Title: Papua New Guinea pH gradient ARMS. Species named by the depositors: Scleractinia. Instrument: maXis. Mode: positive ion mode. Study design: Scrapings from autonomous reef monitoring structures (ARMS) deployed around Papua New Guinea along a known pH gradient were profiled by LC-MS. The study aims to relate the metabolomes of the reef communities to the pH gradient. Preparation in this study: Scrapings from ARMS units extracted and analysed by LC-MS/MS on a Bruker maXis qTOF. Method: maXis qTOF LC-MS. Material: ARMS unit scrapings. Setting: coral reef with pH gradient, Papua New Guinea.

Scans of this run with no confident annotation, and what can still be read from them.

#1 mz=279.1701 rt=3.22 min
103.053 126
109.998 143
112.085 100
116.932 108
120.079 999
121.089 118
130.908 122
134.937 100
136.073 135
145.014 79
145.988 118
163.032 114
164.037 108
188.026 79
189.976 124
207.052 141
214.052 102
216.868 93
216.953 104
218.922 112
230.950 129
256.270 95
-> The ion is C15H23N2O3+. Much of the strong signal is not assigned to this ion.

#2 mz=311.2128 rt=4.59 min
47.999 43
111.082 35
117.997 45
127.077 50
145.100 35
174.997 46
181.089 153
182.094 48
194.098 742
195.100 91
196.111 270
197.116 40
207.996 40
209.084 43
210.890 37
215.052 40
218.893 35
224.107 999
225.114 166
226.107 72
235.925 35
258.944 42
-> Tentative composition C20H27N2O+. Estimated probability 0.60.
Fragment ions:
- 194.098: C14H12N+ (loss of C6H15NO)
- 196.111: C14H14N+ (loss of C6H13NO)
- 224.107: C15H14NO+ (loss of C5H13N)

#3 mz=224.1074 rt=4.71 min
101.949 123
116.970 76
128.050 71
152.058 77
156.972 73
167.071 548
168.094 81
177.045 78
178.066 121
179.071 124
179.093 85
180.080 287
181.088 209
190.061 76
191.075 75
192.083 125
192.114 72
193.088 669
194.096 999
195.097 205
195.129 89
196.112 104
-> Likely formula C15H13NO ([M+H]+, ion C15H14NO+). Estimated probability 0.82.
Fragment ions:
- 128.050: C9H6N+ (loss of C6H8O)
- 178.066: C13H8N+ (loss of C2H6O)
- 180.080: C13H10N+ (loss of C2H4O)
- 194.096: C14H12N+ (loss of CH2O)
- 196.112: C14H14N+ (loss of CO)

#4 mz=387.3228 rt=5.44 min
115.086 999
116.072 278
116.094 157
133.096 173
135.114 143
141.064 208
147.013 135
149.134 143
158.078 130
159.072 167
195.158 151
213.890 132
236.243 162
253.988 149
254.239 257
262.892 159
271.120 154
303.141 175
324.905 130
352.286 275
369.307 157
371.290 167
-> Tentative composition C21H43N2O4+. Estimated probability 0.88.
Fragment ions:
- 115.086: C5H11N2O+
- 116.072: C5H10NO2+
- 133.096: C5H13N2O2+
- 135.114: C5H15N2O2+
- 141.064: C6H9N2O2+
- 352.286: C21H38NO3+ (loss of H2O + NH3)
- 369.307: C21H41N2O3+ (loss of H2O)
- 371.290: C20H39N2O4+ (loss of CH4)
Ranked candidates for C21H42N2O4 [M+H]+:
- CCCCCCCCCCCCCC(O)CC(=O)NCCCC(N)C(=O)O (in silico) (11%)
- CCCCCCCCCCCCC(O)CC(=O)NCCCCC(N)C(=O)O (in silico) (3%)
- not listed (86%)

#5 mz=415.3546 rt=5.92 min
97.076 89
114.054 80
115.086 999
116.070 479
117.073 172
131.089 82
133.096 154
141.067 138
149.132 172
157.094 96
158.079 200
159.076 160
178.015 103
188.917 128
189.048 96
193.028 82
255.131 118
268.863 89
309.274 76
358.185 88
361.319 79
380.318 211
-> Tentative composition C23H47N2O4+. Estimated probability 0.60.
Fragment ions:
- 97.076: C5H9N2+
- 114.054: C5H8NO2+
- 115.086: C5H11N2O+
- 116.070: C5H10NO2+
- 133.096: C5H13N2O2+
- 149.132: C11H17+
- 158.079: C7H12NO3+
- 159.076: C6H11N2O3+
- 361.319: C23H41N2O+ (loss of 3 H2O)
- 380.318: C23H42NO3+ (loss of H2O + NH3)

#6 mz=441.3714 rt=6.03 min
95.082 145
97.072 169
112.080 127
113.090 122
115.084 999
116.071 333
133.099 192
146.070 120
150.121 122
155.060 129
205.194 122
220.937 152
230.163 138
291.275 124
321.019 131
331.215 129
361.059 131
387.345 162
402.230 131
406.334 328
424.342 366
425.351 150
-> Tentative composition C25H49N2O4+. Estimated probability 0.60.
Fragment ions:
- 115.084: C5H11N2O+
- 116.071: C5H10NO2+
- 133.099: C5H13N2O2+
- 205.194: C15H25+
- 291.275: C19H35N2+ (loss of C6H14O4)
- 387.345: C23H47O4+ (loss of C2H2N2)
- 406.334: C25H44NO3+ (loss of H2O + NH3)
- 424.342: C25H46NO4+ (loss of NH3)
Ranked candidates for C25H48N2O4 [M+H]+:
- 2,5-bis(decanoylamino)pentanoic acid, CCCCCCCCCC(=O)NCCCC(NC(=O)CCCCCCCCC)C(=O)O (38%)
- not listed (62%)

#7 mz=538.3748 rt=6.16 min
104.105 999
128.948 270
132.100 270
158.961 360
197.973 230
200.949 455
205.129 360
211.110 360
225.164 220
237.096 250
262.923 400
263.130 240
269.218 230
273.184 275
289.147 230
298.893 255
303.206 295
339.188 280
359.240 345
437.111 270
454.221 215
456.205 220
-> Tentative composition C30H52NO7+. This scan alone may not settle the call.

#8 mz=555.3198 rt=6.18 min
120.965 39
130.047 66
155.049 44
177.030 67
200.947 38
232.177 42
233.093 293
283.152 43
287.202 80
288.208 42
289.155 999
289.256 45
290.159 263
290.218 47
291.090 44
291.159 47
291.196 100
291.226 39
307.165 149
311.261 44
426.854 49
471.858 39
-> The ion is C24H54NaO8P2+. This scan alone may not settle the call. Estimated probability 0.92.
Fragment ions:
- 155.049: C11H7O+

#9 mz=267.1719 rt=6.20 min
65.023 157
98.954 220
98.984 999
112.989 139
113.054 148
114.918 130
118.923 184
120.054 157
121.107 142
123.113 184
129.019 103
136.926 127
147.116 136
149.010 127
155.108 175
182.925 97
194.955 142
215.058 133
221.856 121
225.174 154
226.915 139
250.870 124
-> Tentative composition C12H28O4P+. Much of the strong signal is not assigned to this ion.

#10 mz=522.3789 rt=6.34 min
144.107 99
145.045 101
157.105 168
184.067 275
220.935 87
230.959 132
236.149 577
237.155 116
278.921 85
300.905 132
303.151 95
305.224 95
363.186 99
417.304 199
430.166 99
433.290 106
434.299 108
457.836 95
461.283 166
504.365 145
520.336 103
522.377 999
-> Tentative composition C30H52NO6+.

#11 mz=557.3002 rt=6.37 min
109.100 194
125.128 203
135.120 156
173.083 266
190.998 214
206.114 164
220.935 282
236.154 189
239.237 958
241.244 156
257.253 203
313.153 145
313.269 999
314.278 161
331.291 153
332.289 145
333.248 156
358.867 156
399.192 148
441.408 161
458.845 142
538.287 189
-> Tentatively the lipid SQMG 16:0 (C25H48O11S, [M+H]+).

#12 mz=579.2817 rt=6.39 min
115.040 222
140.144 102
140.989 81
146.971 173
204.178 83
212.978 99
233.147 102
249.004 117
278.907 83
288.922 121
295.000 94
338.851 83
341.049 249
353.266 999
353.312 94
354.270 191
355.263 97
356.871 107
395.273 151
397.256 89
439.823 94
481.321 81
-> Tentatively the lipid SQMG 16:0 (C25H48O11S, [M+Na]+). Estimated probability 0.60.
Fragment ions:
- 115.040: C5H7O3+
- 146.971: C2H4NaO4S+

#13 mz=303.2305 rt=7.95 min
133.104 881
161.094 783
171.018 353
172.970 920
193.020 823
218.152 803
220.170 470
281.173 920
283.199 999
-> Tentative composition C20H31O2+. This scan alone may not settle the call. Much of the strong signal is not assigned to this ion.

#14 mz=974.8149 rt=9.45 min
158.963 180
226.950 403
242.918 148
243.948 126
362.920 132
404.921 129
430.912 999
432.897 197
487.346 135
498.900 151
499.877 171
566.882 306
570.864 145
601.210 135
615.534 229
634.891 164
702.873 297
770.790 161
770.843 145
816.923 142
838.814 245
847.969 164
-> Tentative composition C63H108NO6+. Much of the strong signal is not assigned to this ion.

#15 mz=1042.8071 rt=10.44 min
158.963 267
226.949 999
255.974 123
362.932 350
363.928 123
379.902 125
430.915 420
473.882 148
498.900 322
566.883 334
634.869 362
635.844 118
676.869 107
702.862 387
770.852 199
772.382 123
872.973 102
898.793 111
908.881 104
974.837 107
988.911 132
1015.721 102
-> Tentative composition C64H109NNaO8+. This ion alone may not settle the call. Much of the strong signal is not assigned to this ion.
